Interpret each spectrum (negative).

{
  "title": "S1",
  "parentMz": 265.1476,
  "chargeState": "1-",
  "ms2": [[79.9572, 51], [95.9520, 9], [96.9598, 100, "HO4S- (loss of C12H24)"], [265.1472, 18, "precursor"]]
}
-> Likely Dodecyl sulfate, CCCCCCCCCCCCOS(=O)(=O)O or a close isomer (C12H26O4S, [M-H]-). Class: Organic sulfuric acids and derivatives. Observed at 1654 s. CE 77.
Possible structures for C12H26O4S [M-H]- (probability): 46% Dodecyl sulfate, CCCCCCCCCCCCOS(=O)(=O)O | 54% none of these

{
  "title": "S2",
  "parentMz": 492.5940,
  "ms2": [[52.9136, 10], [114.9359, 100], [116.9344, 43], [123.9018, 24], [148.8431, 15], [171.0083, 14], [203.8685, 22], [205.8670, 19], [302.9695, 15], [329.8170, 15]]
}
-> Likely inorganic or metal-containing ion. Observed at 1677 s. CE 77.

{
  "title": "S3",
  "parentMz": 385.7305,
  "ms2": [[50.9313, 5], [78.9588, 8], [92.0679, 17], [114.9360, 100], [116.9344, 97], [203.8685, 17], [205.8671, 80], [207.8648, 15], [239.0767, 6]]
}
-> Likely inorganic or metal-containing ion. Observed at 1647 s. CE 77.

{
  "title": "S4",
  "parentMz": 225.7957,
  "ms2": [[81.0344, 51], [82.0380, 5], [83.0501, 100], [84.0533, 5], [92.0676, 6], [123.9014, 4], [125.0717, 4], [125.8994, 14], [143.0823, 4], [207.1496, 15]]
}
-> No annotation. The spectrum may be mixed. Observed at 1661 s. CE 77.

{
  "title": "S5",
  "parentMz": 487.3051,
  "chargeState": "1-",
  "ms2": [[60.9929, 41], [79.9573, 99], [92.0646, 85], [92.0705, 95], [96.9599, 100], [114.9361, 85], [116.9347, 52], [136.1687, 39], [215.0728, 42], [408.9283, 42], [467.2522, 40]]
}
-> Composition C24H44ClN4O4-; not identified further. This ion alone may not settle the call. Much of the strong signal is not assigned to this ion. Observed at 1651 s. CE 77.

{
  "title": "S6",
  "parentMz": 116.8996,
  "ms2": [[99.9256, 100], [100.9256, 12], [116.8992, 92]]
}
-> Likely inorganic or metal-containing ion. Observed at 1675 s. CE 77.

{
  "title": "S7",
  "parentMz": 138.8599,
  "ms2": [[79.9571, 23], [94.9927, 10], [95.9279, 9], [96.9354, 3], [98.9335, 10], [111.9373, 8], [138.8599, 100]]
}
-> Likely inorganic or metal-containing ion. Observed at 1679 s. CE 77.

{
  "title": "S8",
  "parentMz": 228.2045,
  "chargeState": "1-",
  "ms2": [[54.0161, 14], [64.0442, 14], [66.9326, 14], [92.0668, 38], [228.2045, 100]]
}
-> Composition C14H27O2-; not identified further. What was isolated is the M+1 isotope of that ion. Observed at 1649 s. CE 77.

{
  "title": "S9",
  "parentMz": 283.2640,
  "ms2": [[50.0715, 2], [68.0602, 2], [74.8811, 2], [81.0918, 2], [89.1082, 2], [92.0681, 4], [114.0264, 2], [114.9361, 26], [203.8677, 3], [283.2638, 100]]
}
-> Best ion formula, uncertain: C18H35O2-. Observed at 1657 s. CE 77.

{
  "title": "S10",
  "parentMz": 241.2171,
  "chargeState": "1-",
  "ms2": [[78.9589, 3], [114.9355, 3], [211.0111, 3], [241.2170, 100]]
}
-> Best ion formula, uncertain: C15H29O2-. Observed at 1650 s. CE 77.

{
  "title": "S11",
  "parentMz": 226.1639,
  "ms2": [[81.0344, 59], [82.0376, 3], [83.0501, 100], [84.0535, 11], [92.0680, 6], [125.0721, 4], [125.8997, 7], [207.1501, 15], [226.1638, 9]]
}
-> No annotation. Observed at 1650 s. CE 77.

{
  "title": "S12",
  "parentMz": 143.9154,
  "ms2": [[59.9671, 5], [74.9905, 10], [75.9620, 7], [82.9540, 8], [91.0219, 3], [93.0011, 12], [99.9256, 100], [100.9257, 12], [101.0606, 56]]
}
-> Mass differences fit CO2 to 99.9256. Observed at 1657 s. CE 77.

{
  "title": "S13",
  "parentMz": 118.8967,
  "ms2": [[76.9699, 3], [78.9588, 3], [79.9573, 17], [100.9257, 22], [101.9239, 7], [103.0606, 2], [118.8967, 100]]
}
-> Likely inorganic or metal-containing ion. Observed at 1679 s. CE 77.

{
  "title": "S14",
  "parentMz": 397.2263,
  "ms2": [[79.9572, 79], [92.0643, 4], [92.0698, 4], [95.9520, 32], [96.9598, 100, "HO4S-"], [114.9359, 8], [116.9342, 8], [205.8669, 4], [397.2254, 38, "precursor"]]
}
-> Best ion formula, uncertain: C18H37O7S-. This spectrum alone may not be enough to confirm it. Observed at 1650 s. CE 77.
Possible structures for C18H38O7S [M-H]- (probability): 32% 2-[2-(2-dodecoxyethoxy)ethoxy]ethyl hydrogen sulfate, CCCCCCCCCCCCOCCOCCOCCOS(=O)(=O)O | 68% none of these

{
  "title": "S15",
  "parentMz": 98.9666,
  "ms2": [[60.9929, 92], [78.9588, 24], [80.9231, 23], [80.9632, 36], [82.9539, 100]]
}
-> Likely inorganic or metal-containing ion. Observed at 1664 s. CE 77.

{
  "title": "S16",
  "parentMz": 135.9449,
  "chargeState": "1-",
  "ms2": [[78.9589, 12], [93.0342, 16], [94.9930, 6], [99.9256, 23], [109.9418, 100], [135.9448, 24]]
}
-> Likely inorganic or metal-containing ion. Observed at 1656 s. CE 77.

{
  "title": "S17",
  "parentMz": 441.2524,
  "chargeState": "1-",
  "ms2": [[60.0088, 6], [79.9572, 87], [92.0641, 13], [92.0704, 11], [95.9521, 32], [96.9599, 100, "HO4S-"], [114.9362, 5], [276.7321, 5], [441.2527, 56, "precursor"]]
}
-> Tentatively CCCCCCCCCCCCOCCOCCOCCOCCOS(=O)(=O)O or a related isomer (C20H42O8S, [M-H]-). Observed at 1658 s. CE 77.
Possible structures for C20H42O8S [M-H]- (probability): 54% CCCCCCCCCCCCOCCOCCOCCOCCOS(=O)(=O)O | 46% none of these

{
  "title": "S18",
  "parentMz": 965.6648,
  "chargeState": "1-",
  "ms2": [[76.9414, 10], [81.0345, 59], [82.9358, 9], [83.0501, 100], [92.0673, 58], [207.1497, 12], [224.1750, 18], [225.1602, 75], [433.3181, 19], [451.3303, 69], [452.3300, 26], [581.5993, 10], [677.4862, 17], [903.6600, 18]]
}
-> Unassigned. Observed at 1648 s. CE 77.

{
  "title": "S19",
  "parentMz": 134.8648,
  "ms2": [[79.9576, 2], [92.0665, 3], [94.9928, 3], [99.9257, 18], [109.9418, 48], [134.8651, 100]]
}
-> Likely inorganic or metal-containing ion. Observed at 1653 s. CE 77.

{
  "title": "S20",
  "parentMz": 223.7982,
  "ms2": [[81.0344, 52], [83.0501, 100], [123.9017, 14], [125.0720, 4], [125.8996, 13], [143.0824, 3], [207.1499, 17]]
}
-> No annotation. Observed at 1657 s. CE 77.

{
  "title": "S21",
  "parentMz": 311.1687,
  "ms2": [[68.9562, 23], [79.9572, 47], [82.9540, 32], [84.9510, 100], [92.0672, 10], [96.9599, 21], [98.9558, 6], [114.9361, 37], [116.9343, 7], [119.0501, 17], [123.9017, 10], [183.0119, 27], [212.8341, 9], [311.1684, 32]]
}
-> Best ion formula, uncertain: C17H27O3S-. This spectrum alone may not be enough to confirm it. Much of the strong signal is not assigned to this ion. The spectrum may be mixed. Observed at 1655 s. CE 77.

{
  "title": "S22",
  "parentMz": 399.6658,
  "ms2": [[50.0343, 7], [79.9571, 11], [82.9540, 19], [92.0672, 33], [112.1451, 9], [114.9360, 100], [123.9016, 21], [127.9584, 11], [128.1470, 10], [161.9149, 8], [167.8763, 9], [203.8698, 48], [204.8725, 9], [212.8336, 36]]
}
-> Likely inorganic or metal-containing ion. Observed at 1673 s. CE 77.

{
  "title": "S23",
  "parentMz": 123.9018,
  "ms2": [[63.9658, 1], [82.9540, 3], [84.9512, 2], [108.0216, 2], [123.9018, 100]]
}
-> Likely inorganic or metal-containing ion. Observed at 1678 s. CE 77.

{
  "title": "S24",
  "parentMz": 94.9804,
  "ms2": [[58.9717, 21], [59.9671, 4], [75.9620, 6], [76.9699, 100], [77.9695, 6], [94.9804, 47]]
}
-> Likely inorganic or metal-containing ion. Observed at 1672 s. CE 77.

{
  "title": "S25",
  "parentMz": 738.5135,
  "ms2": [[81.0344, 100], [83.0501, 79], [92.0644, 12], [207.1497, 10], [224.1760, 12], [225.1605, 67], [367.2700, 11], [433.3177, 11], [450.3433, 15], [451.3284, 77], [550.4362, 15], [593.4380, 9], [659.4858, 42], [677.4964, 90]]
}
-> Not annotated. Observed at 1652 s. CE 77.

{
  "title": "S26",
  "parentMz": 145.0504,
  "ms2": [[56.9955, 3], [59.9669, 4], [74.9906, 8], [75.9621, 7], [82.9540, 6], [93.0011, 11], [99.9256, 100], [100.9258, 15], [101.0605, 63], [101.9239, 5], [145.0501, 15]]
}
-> Mass differences fit CO2 to 101.0605. Observed at 1660 s. CE 77.

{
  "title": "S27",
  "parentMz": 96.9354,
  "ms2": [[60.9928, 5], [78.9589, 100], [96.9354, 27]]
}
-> Likely inorganic or metal-containing ion. The spectrum may be mixed. Observed at 1668 s. CE 77.

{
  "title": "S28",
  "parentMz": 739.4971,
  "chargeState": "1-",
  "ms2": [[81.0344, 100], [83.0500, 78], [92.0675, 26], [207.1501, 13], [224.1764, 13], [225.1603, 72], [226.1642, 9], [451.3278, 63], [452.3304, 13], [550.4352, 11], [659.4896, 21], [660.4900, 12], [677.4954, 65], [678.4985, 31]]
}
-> Not annotated. Observed at 1659 s. CE 77.

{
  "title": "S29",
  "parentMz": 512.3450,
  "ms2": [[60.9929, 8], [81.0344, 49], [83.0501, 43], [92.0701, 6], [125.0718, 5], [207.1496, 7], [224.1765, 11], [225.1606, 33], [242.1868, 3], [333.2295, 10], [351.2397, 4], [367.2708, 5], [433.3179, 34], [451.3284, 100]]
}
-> Unknown. Observed at 1651 s. CE 77.

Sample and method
Acquired on: Thermo Q Exactive Orbitrap
Run details: method: MS/MS negative mode; run type: pooled QC; material: Cultured cells; chromatography: HILIC; SeQuant ZIC-pHILIC (150 x 4.2 mm, 5 um)
Project: Chemoresistant Cancer Cell Lines are Characterized by Migratory, Amino Acid Metabolism, Protein Catabolism and IFN1 Signalling Perturbations
Repository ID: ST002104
